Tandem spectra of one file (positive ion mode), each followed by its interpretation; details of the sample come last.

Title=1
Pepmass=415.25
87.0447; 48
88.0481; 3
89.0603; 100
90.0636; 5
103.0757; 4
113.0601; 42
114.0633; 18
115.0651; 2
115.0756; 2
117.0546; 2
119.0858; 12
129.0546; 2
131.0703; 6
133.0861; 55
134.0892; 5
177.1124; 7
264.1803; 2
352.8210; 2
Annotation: Low-mass fragments fit 119.0858 C9H11+, 113.0601 C6H9O2+, 89.0603 C4H9O2+, 87.0447 C4H7O2+. Possible markers: 89.0603 (polyethylene glycol unit). Formula: undetermined. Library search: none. RT = 239 s

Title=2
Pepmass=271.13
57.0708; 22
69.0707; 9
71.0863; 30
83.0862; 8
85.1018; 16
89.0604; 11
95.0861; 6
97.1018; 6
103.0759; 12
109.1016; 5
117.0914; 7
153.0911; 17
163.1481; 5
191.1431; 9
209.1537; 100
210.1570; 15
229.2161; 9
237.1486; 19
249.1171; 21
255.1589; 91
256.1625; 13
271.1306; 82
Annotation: Low-mass fragments fit 117.0914 C6H13O2+, 103.0759 C5H11O2+, 97.1018 C7H13+, 95.0861 C7H11+, 89.0604 C4H9O2+, 85.1018 C6H13+, 83.0862 C6H11+, 71.0863 C5H11+, 69.0707 C5H9+, 57.0708 C4H9+. Formula: undetermined. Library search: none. RT = 240 s

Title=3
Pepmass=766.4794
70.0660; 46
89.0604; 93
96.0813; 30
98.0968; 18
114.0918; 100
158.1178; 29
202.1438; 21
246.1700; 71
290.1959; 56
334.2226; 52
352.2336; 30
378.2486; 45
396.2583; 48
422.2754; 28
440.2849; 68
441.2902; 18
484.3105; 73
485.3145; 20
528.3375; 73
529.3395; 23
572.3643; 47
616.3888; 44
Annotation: Low-mass fragments fit 114.0918 C6H12NO+, 98.0968 C6H12N+, 96.0813 C6H10N+, 89.0604 C4H9O2+, 70.0660 C4H8N+. Possible markers: 89.0604 (polyethylene glycol unit), 70.0660 (proline immonium). Formula: undetermined. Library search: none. RT = 241 s

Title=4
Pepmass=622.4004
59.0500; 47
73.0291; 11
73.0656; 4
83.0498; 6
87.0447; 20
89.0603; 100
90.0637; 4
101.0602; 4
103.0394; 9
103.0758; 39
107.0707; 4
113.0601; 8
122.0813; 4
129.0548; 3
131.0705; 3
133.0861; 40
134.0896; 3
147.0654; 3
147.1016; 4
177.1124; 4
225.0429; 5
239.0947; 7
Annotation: Low-mass fragments fit 113.0601 C6H9O2+, 103.0758 C5H11O2+, 103.0394 C4H7O3+, 89.0603 C4H9O2+, 87.0447 C4H7O2+, 83.0498 C5H7O+, 73.0291 C3H5O2+, 59.0500 C3H7O+. Possible markers: 89.0603 (polyethylene glycol unit). Formula: undetermined. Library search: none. RT = 244 s

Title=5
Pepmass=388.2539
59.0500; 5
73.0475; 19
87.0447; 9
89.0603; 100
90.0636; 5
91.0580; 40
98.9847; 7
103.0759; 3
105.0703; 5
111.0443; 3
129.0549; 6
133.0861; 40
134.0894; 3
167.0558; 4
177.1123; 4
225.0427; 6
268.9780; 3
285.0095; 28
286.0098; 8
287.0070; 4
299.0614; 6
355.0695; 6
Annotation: Low-mass fragments fit 129.0549 C6H9O3+, 89.0603 C4H9O2+, 87.0447 C4H7O2+. Possible markers: 89.0603 (polyethylene glycol unit). Formula: undetermined. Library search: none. RT = 245 s

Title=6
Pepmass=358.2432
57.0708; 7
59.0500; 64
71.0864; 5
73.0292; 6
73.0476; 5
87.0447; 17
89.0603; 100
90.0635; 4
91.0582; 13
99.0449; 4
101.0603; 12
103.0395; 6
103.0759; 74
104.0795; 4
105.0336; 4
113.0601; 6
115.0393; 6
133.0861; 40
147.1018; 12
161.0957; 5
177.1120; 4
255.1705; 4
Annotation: Low-mass fragments fit 115.0393 C5H7O3+, 113.0601 C6H9O2+, 103.0759 C5H11O2+, 103.0395 C4H7O3+, 101.0603 C5H9O2+, 89.0603 C4H9O2+, 87.0447 C4H7O2+, 73.0292 C3H5O2+, 71.0864 C5H11+, 59.0500 C3H7O+. Possible markers: 89.0603 (polyethylene glycol unit). Formula: undetermined. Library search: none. RT = 245 s

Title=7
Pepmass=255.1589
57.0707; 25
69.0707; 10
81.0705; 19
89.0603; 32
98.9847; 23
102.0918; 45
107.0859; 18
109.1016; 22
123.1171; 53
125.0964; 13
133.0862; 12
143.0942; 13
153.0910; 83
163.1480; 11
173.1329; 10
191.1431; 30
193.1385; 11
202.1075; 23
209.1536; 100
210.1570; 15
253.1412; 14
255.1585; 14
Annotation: Low-mass fragments fit 125.0964 C8H13O+, 123.1171 C9H15+, 109.1016 C8H13+, 107.0859 C8H11+, 102.0918 C5H12NO+, 89.0603 C4H9O2+, 81.0705 C6H9+, 69.0707 C5H9+, 57.0707 C4H9+. Possible markers: 89.0603 (polyethylene glycol unit). Formula: undetermined. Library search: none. RT = 246 s

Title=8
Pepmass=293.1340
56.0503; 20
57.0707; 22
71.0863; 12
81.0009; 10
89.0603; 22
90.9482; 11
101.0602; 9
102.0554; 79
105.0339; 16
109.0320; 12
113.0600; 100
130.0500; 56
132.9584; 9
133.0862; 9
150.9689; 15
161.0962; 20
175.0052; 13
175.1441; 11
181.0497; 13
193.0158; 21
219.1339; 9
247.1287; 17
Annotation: Low-mass fragments fit 130.0500 C5H8NO3+, 113.0600 C6H9O2+, 102.0554 C4H8NO2+, 101.0602 C5H9O2+, 89.0603 C4H9O2+, 71.0863 C5H11+, 57.0707 C4H9+, 56.0503 C3H6N+. Possible markers: 89.0603 (polyethylene glycol unit). Formula: undetermined. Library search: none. RT = 246 s

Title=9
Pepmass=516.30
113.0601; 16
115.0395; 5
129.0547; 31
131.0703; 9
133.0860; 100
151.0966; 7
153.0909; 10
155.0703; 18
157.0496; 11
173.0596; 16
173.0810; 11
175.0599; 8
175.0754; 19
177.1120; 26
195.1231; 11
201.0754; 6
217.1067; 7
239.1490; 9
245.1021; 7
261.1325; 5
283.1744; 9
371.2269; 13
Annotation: Low-mass fragments fit 115.0395 C5H7O3+, 113.0601 C6H9O2+. Formula: undetermined. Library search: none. RT = 247 s

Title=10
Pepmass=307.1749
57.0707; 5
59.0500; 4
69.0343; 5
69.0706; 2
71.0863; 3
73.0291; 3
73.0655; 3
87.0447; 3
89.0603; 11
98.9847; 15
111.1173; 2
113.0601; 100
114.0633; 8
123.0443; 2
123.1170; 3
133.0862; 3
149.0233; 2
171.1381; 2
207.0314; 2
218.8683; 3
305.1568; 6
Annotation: Low-mass fragments fit 113.0601 C6H9O2+, 89.0603 C4H9O2+, 69.0343 C4H5O+. Formula: undetermined. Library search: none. RT = 247 s

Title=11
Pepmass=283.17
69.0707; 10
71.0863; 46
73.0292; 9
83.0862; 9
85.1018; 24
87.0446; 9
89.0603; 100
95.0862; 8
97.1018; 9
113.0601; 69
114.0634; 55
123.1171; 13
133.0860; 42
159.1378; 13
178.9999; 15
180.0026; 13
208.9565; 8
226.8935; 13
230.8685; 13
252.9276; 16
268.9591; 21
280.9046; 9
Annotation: Low-mass fragments fit 123.1171 C9H15+, 113.0601 C6H9O2+, 97.1018 C7H13+, 95.0862 C7H11+, 89.0603 C4H9O2+, 87.0446 C4H7O2+, 85.1018 C6H13+, 83.0862 C6H11+, 73.0292 C3H5O2+, 71.0863 C5H11+, 69.0707 C5H9+. Possible markers: 89.0603 (polyethylene glycol unit). Formula: undetermined. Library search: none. RT = 247 s

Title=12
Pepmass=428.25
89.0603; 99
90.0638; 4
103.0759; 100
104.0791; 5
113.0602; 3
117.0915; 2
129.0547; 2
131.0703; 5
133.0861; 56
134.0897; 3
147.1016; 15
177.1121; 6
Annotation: Low-mass fragments fit 103.0759 C5H11O2+, 89.0603 C4H9O2+. Possible markers: 89.0603 (polyethylene glycol unit). Formula: undetermined. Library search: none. RT = 247 s

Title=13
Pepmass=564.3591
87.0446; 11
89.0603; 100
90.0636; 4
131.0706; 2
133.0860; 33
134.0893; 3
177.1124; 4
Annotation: Low-mass fragments fit 89.0603 C4H9O2+, 87.0446 C4H7O2+. Possible markers: 89.0603 (polyethylene glycol unit). Formula: undetermined. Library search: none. RT = 248 s

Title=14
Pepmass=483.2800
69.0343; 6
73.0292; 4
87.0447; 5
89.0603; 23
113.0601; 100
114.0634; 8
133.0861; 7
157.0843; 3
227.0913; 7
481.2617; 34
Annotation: Low-mass fragments fit 113.0601 C6H9O2+, 89.0603 C4H9O2+, 87.0447 C4H7O2+, 69.0343 C4H5O+. Possible markers: 89.0603 (polyethylene glycol unit). Formula: undetermined. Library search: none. RT = 249 s

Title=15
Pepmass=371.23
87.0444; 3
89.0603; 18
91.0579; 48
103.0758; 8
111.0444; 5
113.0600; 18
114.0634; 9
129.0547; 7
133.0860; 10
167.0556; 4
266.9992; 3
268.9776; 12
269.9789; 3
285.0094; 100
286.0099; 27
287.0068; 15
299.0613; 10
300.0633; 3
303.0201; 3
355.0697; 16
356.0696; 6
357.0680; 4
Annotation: Likely siloxane background ion. RT = 251 s

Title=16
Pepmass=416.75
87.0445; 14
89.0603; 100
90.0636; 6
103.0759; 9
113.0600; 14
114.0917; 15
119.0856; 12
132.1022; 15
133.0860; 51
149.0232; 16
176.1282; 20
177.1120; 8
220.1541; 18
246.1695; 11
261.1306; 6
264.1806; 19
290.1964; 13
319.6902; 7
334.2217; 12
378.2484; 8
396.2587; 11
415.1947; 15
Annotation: Low-mass fragments fit 132.1022 C6H14NO2+, 119.0856 C9H11+, 114.0917 C6H12NO+, 113.0600 C6H9O2+, 103.0759 C5H11O2+, 89.0603 C4H9O2+, 87.0445 C4H7O2+. Possible markers: 89.0603 (polyethylene glycol unit). Formula: undetermined. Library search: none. RT = 252 s

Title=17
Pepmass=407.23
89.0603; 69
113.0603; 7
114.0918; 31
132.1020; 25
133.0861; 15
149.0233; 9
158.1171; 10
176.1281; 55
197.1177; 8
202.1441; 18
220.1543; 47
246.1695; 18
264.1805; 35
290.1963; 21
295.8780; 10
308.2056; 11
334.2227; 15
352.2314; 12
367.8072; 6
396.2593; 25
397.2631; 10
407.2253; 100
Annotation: Low-mass fragments fit 114.0918 C6H12NO+, 113.0603 C6H9O2+, 89.0603 C4H9O2+. Possible markers: 89.0603 (polyethylene glycol unit). Formula: undetermined. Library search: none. RT = 253 s

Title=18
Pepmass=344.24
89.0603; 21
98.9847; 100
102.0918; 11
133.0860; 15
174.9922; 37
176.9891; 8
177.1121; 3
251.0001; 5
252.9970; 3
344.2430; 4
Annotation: Low-mass fragments fit 102.0918 C5H12NO+, 89.0603 C4H9O2+. Possible markers: 89.0603 (polyethylene glycol unit). Formula: undetermined. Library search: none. RT = 254 s

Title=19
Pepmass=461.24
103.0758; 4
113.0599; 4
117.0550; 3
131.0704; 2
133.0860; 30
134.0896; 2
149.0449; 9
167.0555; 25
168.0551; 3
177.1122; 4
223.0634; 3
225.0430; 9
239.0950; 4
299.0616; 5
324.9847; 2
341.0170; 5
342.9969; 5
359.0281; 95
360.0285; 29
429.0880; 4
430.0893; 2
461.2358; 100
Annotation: Likely siloxane background ion. RT = 254 s

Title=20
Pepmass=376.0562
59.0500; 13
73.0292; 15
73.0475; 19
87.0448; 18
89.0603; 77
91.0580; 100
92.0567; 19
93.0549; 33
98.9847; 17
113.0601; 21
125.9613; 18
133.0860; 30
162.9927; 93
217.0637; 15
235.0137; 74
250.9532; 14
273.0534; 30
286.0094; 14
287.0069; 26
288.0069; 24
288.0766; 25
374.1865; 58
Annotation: Low-mass fragments fit 113.0601 C6H9O2+, 93.0549 C3H9O3+, 89.0603 C4H9O2+, 87.0448 C4H7O2+, 73.0292 C3H5O2+, 59.0500 C3H7O+. Possible markers: 89.0603 (polyethylene glycol unit). Formula: undetermined. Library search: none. RT = 254 s

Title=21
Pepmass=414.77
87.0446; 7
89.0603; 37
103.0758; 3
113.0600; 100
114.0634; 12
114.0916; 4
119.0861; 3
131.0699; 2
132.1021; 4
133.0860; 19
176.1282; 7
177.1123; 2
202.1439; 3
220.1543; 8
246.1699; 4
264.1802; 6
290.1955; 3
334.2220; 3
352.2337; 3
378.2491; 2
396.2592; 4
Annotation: Low-mass fragments fit 113.0600 C6H9O2+, 89.0603 C4H9O2+, 87.0446 C4H7O2+. Possible markers: 89.0603 (polyethylene glycol unit). Formula: undetermined. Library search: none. RT = 255 s

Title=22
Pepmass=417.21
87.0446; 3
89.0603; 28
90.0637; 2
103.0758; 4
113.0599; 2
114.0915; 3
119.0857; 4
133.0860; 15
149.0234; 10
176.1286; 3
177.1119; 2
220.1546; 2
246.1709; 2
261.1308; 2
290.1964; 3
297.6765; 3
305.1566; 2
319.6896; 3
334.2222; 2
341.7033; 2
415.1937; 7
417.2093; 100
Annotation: Low-mass fragments fit 119.0857 C9H11+, 114.0915 C6H12NO+, 113.0599 C6H9O2+, 103.0758 C5H11O2+, 89.0603 C4H9O2+, 87.0446 C4H7O2+. Possible markers: 89.0603 (polyethylene glycol unit). Formula: undetermined. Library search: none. RT = 255 s

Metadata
Organism or sample type: Theonella swinhoei
Mass spectrometer: Q Exactive
Preparation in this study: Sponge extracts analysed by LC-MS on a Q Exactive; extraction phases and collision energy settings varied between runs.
Title: Theonella swinhoei (white chemotype)
Accession: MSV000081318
